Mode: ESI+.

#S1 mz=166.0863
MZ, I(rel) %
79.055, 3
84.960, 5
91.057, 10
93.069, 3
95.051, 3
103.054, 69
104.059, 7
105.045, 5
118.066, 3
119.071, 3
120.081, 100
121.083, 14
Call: Best ion formula, uncertain: C9H12NO2+. The call may need more than this one scan. Estimated probability 0.66. Retention time: 0.5 min.
Fragment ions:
  103.054 = C8H7+ loss of CH5NO2
  120.081 = C8H10N+ loss of CH2O2
Chance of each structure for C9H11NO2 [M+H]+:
  Phenylalanine, NC(Cc1ccccc1)C(=O)O 0.19
  not listed 0.81

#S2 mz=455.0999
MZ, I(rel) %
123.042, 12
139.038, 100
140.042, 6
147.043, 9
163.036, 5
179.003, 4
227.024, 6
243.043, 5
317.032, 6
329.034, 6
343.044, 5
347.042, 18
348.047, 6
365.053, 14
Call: Formula candidates: C19H20N4NaO6S+, score 0.12. Retention time: 3.1 min.

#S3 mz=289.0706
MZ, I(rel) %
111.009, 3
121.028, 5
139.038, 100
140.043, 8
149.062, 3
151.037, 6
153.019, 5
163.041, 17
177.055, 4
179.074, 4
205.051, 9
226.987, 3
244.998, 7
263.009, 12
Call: Best ion formula, uncertain: C15H13O6+. The call may need more than this one scan. Estimated probability 0.78. Retention time: 3.2 min.
Fragment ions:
  121.028 = C7H5O2+
  139.038 = C7H7O3+
  153.019 = C7H5O4+
  177.055 = C10H9O3+
Chance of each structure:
  Epigallocatechin, Oc1cc(O)c2c(c1)OC(c1cc(O)c(O)c(O)c1)C(O)C2 as [M+H-H2O]+ 0.30
  O=C1C=CC(C2Oc3cc(O)cc(O)c3CC2O)=CC1=O as [M+H]+ 0.04
  not listed 0.66

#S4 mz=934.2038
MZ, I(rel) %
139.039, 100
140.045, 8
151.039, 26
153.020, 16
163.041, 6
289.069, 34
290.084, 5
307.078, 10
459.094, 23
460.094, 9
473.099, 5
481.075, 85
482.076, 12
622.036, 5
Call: Tentatively O=C(OC1Cc2c(O)cc(O)c(C(c3cc(O)c(O)c(O)c3)C(Cc3c(O)cc(O)cc3O)OC(=O)c3cc(O)c(O)c(O)c3)c2OC1c1cc(O)c(O)c(O)c1)c1cc(O)c(O)c(O)c1 or a related isomer (C44H36O22, [M+NH4]+). Estimated probability 0.51. Retention time: 3.3 min.
Fragment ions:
  139.039 = C7H7O3+
  151.039 = C8H7O3+
  459.094 = C22H19O11+
  481.075 = C24H17O11+
Chance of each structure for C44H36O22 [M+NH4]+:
  O=C(OC1Cc2c(O)cc(O)c(C(c3cc(O)c(O)c(O)c3)C(Cc3c(O)cc(O)cc3O)OC(=O)c3cc(O)c(O)c(O)c3)c2OC1c1cc(O)c(O)c(O)c1)c1cc(O)c(O)c(O)c1 0.28
  O=C(OC1Cc2c(cc(O)c(C(c3cc(O)c(O)c(O)c3)C(Cc3c(O)cc(O)cc3O)OC(=O)c3cc(O)c(O)c(O)c3)c2O)OC1c1cc(O)c(O)c(O)c1)c1cc(O)c(O)c(O)c1 0.08
  Assamicain C, O=C(OC(Cc1c(O)cc(O)cc1O)C(c1cc(O)c(O)c(O)c1)c1c(O)cc2c(c1O)OC(OC(=O)c1cc(O)c(O)c(O)c1)C(c1cc(O)c(O)c(O)c1)C2)c1cc(O)c(O)c(O)c1 0.08
  O=C(OC1Cc2c(cc(O)c(C(c3cc(O)c(O)c(O)c3)C(Cc3cc(O)c(O)c(O)c3)OC(=O)c3cc(O)c(O)c(O)c3)c2O)OC1c1cc(O)c(O)c(O)c1)c1cc(O)c(O)c(O)c1 0.06
  O=C(OC1Cc2c(O)cc(O)c(-c3c(C(=O)OC(Cc4cc(O)c(O)c(O)c4)Cc4c(O)cc(O)cc4O)cc(O)c(O)c3O)c2OC1c1cc(O)c(O)c(O)c1)c1cc(O)c(O)c(O)c1 0.06
  not listed 0.44

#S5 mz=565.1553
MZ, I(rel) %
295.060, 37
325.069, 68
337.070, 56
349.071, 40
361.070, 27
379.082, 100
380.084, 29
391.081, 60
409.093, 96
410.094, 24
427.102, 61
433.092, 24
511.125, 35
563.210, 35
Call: Composition C26H29O14+; not identified further. Retention time: 3.5 min.

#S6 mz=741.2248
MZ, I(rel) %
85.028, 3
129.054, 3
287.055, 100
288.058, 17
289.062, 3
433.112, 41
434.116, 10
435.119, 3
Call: Tentatively CC1OC(Oc2c(-c3ccc(O)cc3)oc3cc(OC4OC(CO)C(O)C(O)C4OC4OC(C)C(O)C(O)C4O)cc(O)c3c2=O)C(O)C(O)C1O or a related isomer (C33H40O19, [M+H]+). Likely class: Flavonoids. Estimated probability 0.53. Retention time: 3.8 min.
Fragment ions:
  287.055 = C15H11O6+
  433.112 = C21H21O10+
Chance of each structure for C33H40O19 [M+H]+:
  CC1OC(Oc2cc(O)c3c(=O)c(OC4OC(C)C(O)C(O)C4OC4OC(CO)C(O)C(O)C4O)c(-c4ccc(O)cc4)oc3c2)C(O)C(O)C1O 0.13
  CC1OC(Oc2cc(O)c3c(=O)c(OC4OC(C)C(OC5OC(CO)C(O)C(O)C5O)C(O)C4O)c(-c4ccc(O)cc4)oc3c2)C(O)C(O)C1O 0.13
  Kaempferol-3-Glucoside-2''-Rhamnoside-7-Rhamnoside, CC1OC(Oc2cc(O)c3c(=O)c(OC4OC(CO)C(O)C(O)C4OC4OC(C)C(O)C(O)C4O)c(-c4ccc(O)cc4)oc3c2)C(O)C(O)C1O 0.08
  CC1OC(Oc2c(-c3ccc(O)cc3)oc3cc(OC4OC(CO)C(O)C(O)C4OC4OC(C)C(O)C(O)C4O)cc(O)c3c2=O)C(O)C(O)C1O 0.08
  not listed 0.58

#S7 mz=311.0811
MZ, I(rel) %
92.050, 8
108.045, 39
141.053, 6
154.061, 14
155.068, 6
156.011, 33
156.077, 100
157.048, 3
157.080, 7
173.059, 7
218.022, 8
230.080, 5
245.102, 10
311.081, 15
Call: [M+H]+ of C12H14N4O4S, probably Sulfadimethoxine, COc1cc(NS(=O)(=O)c2ccc(N)cc2)nc(OC)n1. Estimated probability 0.79. Retention time: 4.3 min.
Fragment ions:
  92.050 = C6H6N+ (piece *c1ccc(N)cc1)
  108.045 = C6H6NO+
  154.061 = C6H8N3O2+ (piece *Nc1cc(OC)nc(OC)n1)
  156.011 = C6H6NO2S+ (piece *S(=O)(=O)c1ccc(N)cc1)
  156.077 = C6H10N3O2+ (piece *Nc1cc(OC)nc(OC)n1)
  218.022 = C6H8N3O4S+ (piece *S(=O)(=O)Nc1cc(OC)nc(OC)n1)
  245.102 = C12H13N4O2+ loss of H2O2S
  311.081 = C12H15N4O4S+ precursor
Chance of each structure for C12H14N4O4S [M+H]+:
  Sulfadimethoxine, COc1cc(NS(=O)(=O)c2ccc(N)cc2)nc(OC)n1 0.79
  sulphamoprine, COc1cc(OC)nc(NS(=O)(=O)c2ccc(N)cc2)n1 0.09
  Sulfadoxine, COc1ncnc(NS(=O)(=O)c2ccc(N)cc2)c1OC 0.05
  not listed 0.07

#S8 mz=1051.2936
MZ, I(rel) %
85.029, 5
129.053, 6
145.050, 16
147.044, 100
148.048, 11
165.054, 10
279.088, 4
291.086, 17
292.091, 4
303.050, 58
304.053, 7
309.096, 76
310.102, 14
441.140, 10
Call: Ion C47H55O27+, likely [M+H]+ of C47H54O27; structure open. Estimated probability 0.97. Retention time: 4.4 min.
Fragment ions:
  85.029 = C4H5O2+
  145.050 = C6H9O4+
  147.044 = C9H7O2+
  165.054 = C9H9O3+
  291.086 = C15H15O6+
  303.050 = C15H11O7+
  309.096 = C15H17O7+
  441.140 = C20H25O11+
Chance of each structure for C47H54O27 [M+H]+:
  Camelliquercetiside A, CC1OC(OCC2OC(Oc3c(-c4ccc(O)c(O)c4)oc4cc(O)cc(O)c4c3=O)C(OC(=O)C=Cc3ccc(O)cc3)C(OC3OCC(O)C(O)C3O)C2O)C(O)C(OC2OC(CO)C(O)C(O)C2O)C1O 0.11
  not listed 0.89

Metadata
Species: Camellia sinensis
Acquired on: maXis
Preparation in this study: Tea brewed in hot water or dry leaves extracted in ethanol-water (FoodOmics protocol); C18 reversed-phase UHPLC, Bruker maXis Impact HD, ESI positive mode, MS and MS/MS.
Study design: Untargeted LC-MS/MS metabolomics of commercial tea products (green, black, white, oolong, pu'er, matcha), comparing tea brewed in hot water for different times with ethanol-extracted dry tea leaves. Designed as a food metabolomics class project.
Method: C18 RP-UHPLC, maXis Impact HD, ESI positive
Extract: ethanol-water (9:1)
Brand: Salada
Material: brewed tea beverage
Time: 4 minutes brewing
Strain: Matcha tea
Data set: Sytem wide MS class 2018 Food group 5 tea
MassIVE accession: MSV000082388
